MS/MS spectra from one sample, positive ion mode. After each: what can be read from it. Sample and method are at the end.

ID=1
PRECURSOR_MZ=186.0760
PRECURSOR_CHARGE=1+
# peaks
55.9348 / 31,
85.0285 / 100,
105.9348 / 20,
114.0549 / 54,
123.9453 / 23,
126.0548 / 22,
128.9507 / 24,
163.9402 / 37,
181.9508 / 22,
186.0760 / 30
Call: Composition C8H12NO4+; not identified further. This scan alone may not settle the call. RT 0.1 min.

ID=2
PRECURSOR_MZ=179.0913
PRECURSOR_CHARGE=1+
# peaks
73.0287 / 100 C3H5O2+,
85.0285 / 18 C4H5O2+,
89.0598 / 10 C4H9O2+,
97.0283 / 5 C5H5O2+,
121.0648 / 4,
127.0390 / 12 C6H7O3+,
145.0495 / 5 C6H9O4+,
155.9746 / 11
Call: Ion C7H15O5+, likely [M+H]+ of C7H14O5; structure open. This scan alone may not settle the call. Estimated probability 0.73. RT 0.1 min.
Structure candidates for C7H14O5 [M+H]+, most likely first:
0.15 2-ethoxyoxane-3,4,5-triol, CCOC1OCC(O)C(O)C1O
0.03 5,6-dimethoxyoxane-3,4-diol, COC1OCC(O)C(O)C1OC
0.82 something else

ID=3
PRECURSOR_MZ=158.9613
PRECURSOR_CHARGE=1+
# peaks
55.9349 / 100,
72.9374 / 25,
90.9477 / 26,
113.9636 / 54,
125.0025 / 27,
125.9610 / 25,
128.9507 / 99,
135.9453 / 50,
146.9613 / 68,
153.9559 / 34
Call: Likely inorganic or metal-containing ion. Estimated probability 0.80. RT 0.1 min.

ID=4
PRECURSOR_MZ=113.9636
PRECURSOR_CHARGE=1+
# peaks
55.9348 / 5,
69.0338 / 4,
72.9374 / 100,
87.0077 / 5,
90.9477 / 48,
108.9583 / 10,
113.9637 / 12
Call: Probably not a sample metabolite as such: iron adduct ion, FeC2H4NO+. Estimated probability 0.97. RT 0.1 min.

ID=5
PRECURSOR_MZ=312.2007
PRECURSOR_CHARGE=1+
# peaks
73.0287 / 89 C3H5O2+,
74.0317 / 5,
89.0597 / 100 C4H9O2+,
90.0629 / 5,
133.0859 / 45,
134.0892 / 4,
177.1123 / 10 C8H17O4+,
239.1488 / 23 C10H23O6+,
283.1747 / 4 C12H27O7+,
312.2020 / 5 precursor
Call: Ion formula probably C13H30NO7+. The call may need more than this one scan. Estimated probability 0.58. RT 0.1 min.
Structure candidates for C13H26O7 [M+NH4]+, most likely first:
0.07 CCOC(=O)CCOCCOCCOCCOCCO
0.07 CC(=O)COCCOCCOCCOCCOCCO
0.05 CCC(=O)OCCOCCOCCOCCOCCO (in silico)
0.04 OCCOCCOCCOCCOCCOCC1CO1
0.77 something else

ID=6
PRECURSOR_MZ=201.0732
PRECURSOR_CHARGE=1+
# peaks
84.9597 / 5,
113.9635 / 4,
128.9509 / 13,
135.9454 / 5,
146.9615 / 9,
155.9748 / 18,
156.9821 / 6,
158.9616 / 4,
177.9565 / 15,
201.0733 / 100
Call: Likely inorganic or metal-containing ion. Estimated probability 0.80. RT 0.1 min.

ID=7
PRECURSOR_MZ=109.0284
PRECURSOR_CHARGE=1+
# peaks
53.0391 / 10 C4H5+,
77.9989 / 4,
81.0336 / 100 C5H5O+,
86.0065 / 5,
87.0041 / 45,
96.0093 / 4,
109.0284 / 32 precursor
Call: Composition C6H5O2+; not identified further. Estimated probability 0.96. RT 0.1 min.
Structure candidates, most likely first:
0.30 5-Hydroxymethyl-2-furancarboxaldehyde, O=Cc1ccc(CO)o1 as [M+H-H2O]+
0.10 1,4-benzoquinone, O=C1C=CC(=O)C=C1 as [M+H]+
0.06 1,2-Benzoquinone, O=C1C=CC=CC1=O as [M+H]+
0.54 something else

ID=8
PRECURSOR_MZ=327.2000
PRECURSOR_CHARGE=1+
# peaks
73.0287 / 14 C3H5O2+,
87.0441 / 9 C4H7O2+,
89.0597 / 100 C4H9O2+ (*CCOCCO),
133.0859 / 50,
177.1122 / 11 C8H17O4+ (*CCOCCOCCOCCO),
283.1747 / 15 C12H27O7+
Call: [M+H]+ of C14H30O8, probably heptaethylene glycol, OCCOCCOCCOCCOCCOCCOCCO. Likely class: Organooxygen compounds. Estimated probability 0.74. RT 0.1 min.
Structure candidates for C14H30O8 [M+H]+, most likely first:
0.74 heptaethylene glycol, OCCOCCOCCOCCOCCOCCOCCO
0.26 something else

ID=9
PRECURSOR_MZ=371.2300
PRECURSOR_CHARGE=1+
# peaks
73.0287 / 12 C3H5O2+,
87.0441 / 7 C4H7O2+,
89.0597 / 100 C4H9O2+,
133.0859 / 56,
177.1121 / 14 C8H17O4+,
327.2010 / 9 C14H31O8+
Call: [M+H]+ of C16H34O9; probably Octaethylene glycol, OCCOCCOCCOCCOCCOCCOCCOCCO or a near isomer. Estimated probability 0.77. RT 0.1 min.
Structure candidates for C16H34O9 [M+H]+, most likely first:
0.46 Octaethylene glycol, OCCOCCOCCOCCOCCOCCOCCOCCO
0.54 something else

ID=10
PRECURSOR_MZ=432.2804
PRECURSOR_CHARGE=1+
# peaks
87.0440 / 7 C4H7O2+,
89.0598 / 100 C4H9O2+ (*CCOCCO),
133.0859 / 62,
177.1122 / 18 C8H17O4+ (*CCOCCOCCOCCO),
415.2558 / 10 C18H39O10+
Call: [M+NH4]+ of C18H38O10, probably Nonaethylene glycol, OCCOCCOCCOCCOCCOCCOCCOCCOCCO. Likely class: Organooxygen compounds. Estimated probability 0.88. RT 0.1 min.
Structure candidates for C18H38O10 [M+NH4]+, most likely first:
0.88 Nonaethylene glycol, OCCOCCOCCOCCOCCOCCOCCOCCOCCO
0.12 something else

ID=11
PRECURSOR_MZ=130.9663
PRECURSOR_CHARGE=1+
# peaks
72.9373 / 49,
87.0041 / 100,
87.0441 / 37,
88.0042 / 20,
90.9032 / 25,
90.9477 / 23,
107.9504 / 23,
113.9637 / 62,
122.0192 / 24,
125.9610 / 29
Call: Probably not a sample metabolite as such: iron adduct ion, FeC2H5NO2+. Estimated probability 0.97. RT 0.2 min.

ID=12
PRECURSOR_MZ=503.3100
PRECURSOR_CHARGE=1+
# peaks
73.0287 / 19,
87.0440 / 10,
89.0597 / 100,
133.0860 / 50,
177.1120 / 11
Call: Formula candidates: C24H49NaO7P+ (85% of fragment height); C28H43N2O6+ (82% of fragment height). Top candidate: [M+Na]+ of C24H49O7P. Assuming C24H49NaO7P+: fragments: 87.0440 C4H7O2+, 73.0287 C3H5O2+. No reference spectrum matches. RT 0.2 min.

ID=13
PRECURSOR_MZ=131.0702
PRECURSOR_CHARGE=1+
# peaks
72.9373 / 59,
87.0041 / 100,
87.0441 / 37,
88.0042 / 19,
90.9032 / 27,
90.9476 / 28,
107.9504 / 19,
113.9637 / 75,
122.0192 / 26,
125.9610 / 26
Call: Ion formula probably C6H11O3+. This scan alone may not settle the call. Much of the strong signal is not assigned to this ion. RT 0.2 min.

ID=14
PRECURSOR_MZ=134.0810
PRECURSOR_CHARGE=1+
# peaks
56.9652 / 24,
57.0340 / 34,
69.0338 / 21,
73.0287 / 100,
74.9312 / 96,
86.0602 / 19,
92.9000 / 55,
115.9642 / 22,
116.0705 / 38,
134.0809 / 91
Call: Composition C5H12NO3+; not identified further. RT 0.2 min.

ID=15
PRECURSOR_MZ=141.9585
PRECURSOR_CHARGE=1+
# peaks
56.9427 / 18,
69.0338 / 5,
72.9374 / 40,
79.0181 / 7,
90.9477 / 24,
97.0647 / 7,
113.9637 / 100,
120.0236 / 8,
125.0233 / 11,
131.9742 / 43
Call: Likely inorganic or metal-containing ion. Estimated probability 0.80. RT 0.2 min.

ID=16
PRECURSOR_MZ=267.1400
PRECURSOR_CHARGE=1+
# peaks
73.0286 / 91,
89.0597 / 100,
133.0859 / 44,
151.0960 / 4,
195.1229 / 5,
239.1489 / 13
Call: Fragments with one fitting formula: 89.0597 C4H9O2+, 73.0286 C3H5O2+. No confident formula. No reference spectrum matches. RT 0.2 min.

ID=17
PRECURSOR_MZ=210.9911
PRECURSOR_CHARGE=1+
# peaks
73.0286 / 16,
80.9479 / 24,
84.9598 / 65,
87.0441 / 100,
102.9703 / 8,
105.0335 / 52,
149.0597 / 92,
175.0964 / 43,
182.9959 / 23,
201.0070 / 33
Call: Neutral losses: CO to 182.9959. Fragments with one fitting formula: 87.0441 C4H7O2+, 73.0286 C3H5O2+. No confident formula. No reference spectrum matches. RT 0.2 min.

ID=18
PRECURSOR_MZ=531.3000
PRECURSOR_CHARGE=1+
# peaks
73.0287 / 100 C3H5O2+,
89.0597 / 73 C4H9O2+,
116.1373 / 5,
133.0859 / 35,
197.9309 / 5,
437.7126 / 6,
456.2892 / 6,
458.9861 / 6,
521.4310 / 6
Call: Ion formula probably C23H47O13+. Estimated probability 0.70. RT 0.2 min.
Structure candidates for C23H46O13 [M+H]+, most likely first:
0.11 O=C(O)CCOCCOCCOCCOCCOCCOCCOCCOCCOCCOCCO
0.07 O=COCCOCCOCCOCCOCCOCCOCCOCCOCCOCCOCCO (in silico)
0.06 COC(=O)COCCOCCOCCOCCOCCOCCOCCOCCOCCOCCO
0.76 something else

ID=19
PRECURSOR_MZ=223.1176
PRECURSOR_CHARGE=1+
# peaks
73.0287 / 100 C3H5O2+,
89.0597 / 51 C4H9O2+,
133.0859 / 18,
155.9746 / 10,
177.9566 / 6,
195.1226 / 9 C8H19O5+,
200.9722 / 6
Call: [M+H]+ of C9H18O6; a weak lead is 2-[2-[2-(2-hydroxyethoxy)ethoxy]ethoxy]ethyl formate, O=COCCOCCOCCOCCO or something close to it. Likely class: Carboxylic acids and derivatives. Estimated probability 0.52. RT 0.2 min.
Structure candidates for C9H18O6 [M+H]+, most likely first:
0.44 2-[2-[2-(2-hydroxyethoxy)ethoxy]ethoxy]ethyl formate, O=COCCOCCOCCOCCO
0.56 something else

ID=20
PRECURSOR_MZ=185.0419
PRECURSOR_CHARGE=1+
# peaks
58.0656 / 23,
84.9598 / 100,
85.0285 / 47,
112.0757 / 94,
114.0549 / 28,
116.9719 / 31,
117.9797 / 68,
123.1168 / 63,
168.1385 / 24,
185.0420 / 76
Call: Ion formula probably C6H10NaO5+. This scan alone may not settle the call. Much of the strong signal is not assigned to this ion. RT 0.2 min.

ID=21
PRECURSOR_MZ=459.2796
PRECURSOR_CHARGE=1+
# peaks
73.0286 / 8 C3H5O2+,
87.0441 / 8 C4H7O2+,
89.0598 / 100 C4H9O2+,
133.0860 / 59,
177.1123 / 10 C8H17O4+
Call: [M+H]+ of C20H42O11; best candidate, uncertain: decaethylene glycol, OCCOCCOCCOCCOCCOCCOCCOCCOCCOCCO. Likely class: Organooxygen compounds. Estimated probability 0.67. RT 0.3 min.
Structure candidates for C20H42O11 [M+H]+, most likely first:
0.67 decaethylene glycol, OCCOCCOCCOCCOCCOCCOCCOCCOCCOCCO
0.33 something else

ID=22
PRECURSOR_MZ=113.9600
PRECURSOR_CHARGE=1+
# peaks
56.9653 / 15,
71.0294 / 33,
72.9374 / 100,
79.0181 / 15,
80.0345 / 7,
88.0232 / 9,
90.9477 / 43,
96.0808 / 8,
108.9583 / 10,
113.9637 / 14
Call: Likely inorganic or metal-containing ion. This scan alone may not settle the call. Estimated probability 0.77. RT 0.3 min.

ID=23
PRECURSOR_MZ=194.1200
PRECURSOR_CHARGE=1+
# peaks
58.0656 / 19 C3H8N+,
89.0597 / 25,
107.0490 / 2 C7H7O+,
122.0191 / 2,
133.0858 / 5,
135.0440 / 53 C8H7O2+,
194.1175 / 100 precursor
Call: Ion C11H16NO2+, likely [M+H]+ of C11H15NO2; structure open. Estimated probability 0.83. RT 0.3 min.
Structure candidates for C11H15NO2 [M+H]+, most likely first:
0.20 Butyl 4-aminobenzoate, CCCCOC(=O)c1ccc(N)cc1
0.04 pentyl pyridine-4-carboxylate, CCCCCOC(=O)c1ccncc1
0.76 something else

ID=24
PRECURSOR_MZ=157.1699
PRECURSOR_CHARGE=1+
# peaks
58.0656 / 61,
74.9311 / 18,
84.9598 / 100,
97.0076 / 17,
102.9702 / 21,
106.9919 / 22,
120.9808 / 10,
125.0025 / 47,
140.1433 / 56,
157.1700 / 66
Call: Composition C9H21N2+; not identified further. Much of the strong signal is not assigned to this ion. RT 0.3 min.

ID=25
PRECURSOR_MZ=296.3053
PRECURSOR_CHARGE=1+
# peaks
58.0656 / 42 C3H8N+,
84.9597 / 5,
140.1434 / 80 C9H18N+,
183.1854 / 11 C11H23N2+,
232.9281 / 11,
250.9394 / 5,
296.3055 / 100 precursor
Call: Ion formula probably C18H38N3+. Estimated probability 0.68. RT 0.3 min.

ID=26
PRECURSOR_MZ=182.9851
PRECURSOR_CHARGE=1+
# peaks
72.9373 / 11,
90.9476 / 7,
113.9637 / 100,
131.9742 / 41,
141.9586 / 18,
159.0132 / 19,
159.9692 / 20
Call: Likely inorganic or metal-containing ion. Estimated probability 0.80. RT 0.3 min.

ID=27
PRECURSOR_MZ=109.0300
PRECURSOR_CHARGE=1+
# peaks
53.0391 / 14 C4H5+,
56.9652 / 6,
77.9989 / 5,
79.0180 / 5 C5H3O+,
81.0336 / 100 C5H5O+,
86.0067 / 6,
87.0041 / 56,
96.0093 / 7,
109.0284 / 33 precursor
Call: Ion C6H5O2+, likely [M+H]+ of C6H4O2; structure open. Estimated probability 0.80. RT 0.3 min.
Structure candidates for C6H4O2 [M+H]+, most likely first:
0.30 1,4-benzoquinone, O=C1C=CC(=O)C=C1
0.07 1,2-Benzoquinone, O=C1C=CC=CC1=O
0.04 7-oxabicyclo[2.2.1]hepta-3,5-dien-2-one, O=C1C=C2C=CC1O2
0.59 something else

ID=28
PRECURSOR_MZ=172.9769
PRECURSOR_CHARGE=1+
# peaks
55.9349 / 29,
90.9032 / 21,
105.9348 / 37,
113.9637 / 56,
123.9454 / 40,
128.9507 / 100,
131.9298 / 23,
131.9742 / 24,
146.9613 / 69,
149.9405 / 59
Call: Likely inorganic or metal-containing ion. Estimated probability 0.80. RT 0.3 min.

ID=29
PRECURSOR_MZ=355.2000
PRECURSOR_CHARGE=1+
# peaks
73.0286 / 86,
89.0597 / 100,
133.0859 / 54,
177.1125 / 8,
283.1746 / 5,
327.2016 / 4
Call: Fragments with one fitting formula: 89.0597 C4H9O2+, 73.0286 C3H5O2+. Formula candidates: C17H33NaO4P+ (86% of fragment height). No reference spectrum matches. RT 0.3 min.

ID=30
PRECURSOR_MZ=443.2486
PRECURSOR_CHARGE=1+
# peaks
73.0287 / 100 C3H5O2+,
87.0440 / 5 C4H7O2+,
89.0597 / 75 C4H9O2+,
133.0859 / 40,
177.1123 / 9 C8H17O4+
Call: Ion C19H39O11+, likely [M+H]+ of C19H38O11; structure open. Estimated probability 0.76. RT 0.3 min.
Structure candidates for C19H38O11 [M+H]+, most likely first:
0.17 O=COCCOCCOCCOCCOCCOCCOCCOCCOCCO (in silico)
0.05 O=C(O)CCOCCOCCOCCOCCOCCOCCOCCOCCO
0.78 something else

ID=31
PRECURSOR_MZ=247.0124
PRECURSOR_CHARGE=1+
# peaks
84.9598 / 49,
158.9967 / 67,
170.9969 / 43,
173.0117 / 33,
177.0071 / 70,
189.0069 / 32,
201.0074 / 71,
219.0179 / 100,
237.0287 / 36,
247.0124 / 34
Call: Likely metal adduct ion. Estimated probability 0.87. RT 0.3 min.

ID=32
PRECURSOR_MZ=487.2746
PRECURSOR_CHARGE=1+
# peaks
73.0286 / 100 C3H5O2+,
89.0597 / 74 C4H9O2+,
133.0859 / 43
Call: Ion formula probably C21H43O12+. Estimated probability 0.54. RT 0.4 min.
Structure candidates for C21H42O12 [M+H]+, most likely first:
0.14 O=COCCOCCOCCOCCOCCOCCOCCOCCOCCOCCO (in silico)
0.86 something else

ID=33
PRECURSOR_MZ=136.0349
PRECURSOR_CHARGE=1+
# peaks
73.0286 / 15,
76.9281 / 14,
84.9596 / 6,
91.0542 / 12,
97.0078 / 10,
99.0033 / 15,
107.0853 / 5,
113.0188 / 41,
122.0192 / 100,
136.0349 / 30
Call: Fragments with one fitting formula: 91.0542 C7H7+, 73.0286 C3H5O2+. No confident formula. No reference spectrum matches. RT 0.4 min.

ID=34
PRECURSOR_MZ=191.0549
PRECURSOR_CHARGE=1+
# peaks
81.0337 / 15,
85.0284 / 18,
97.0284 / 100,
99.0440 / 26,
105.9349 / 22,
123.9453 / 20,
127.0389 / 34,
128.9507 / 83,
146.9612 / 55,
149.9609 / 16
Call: Composition C7H11O6+; not identified further. This scan alone may not settle the call. Much of the strong signal is not assigned to this ion. RT 0.4 min.

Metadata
Acquired on: Q Exactive
Study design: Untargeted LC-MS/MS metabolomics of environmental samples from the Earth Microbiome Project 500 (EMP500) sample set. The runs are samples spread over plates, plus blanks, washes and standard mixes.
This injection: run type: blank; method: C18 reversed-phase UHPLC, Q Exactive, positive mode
Project: EMP 500 Metabolomics
Tags: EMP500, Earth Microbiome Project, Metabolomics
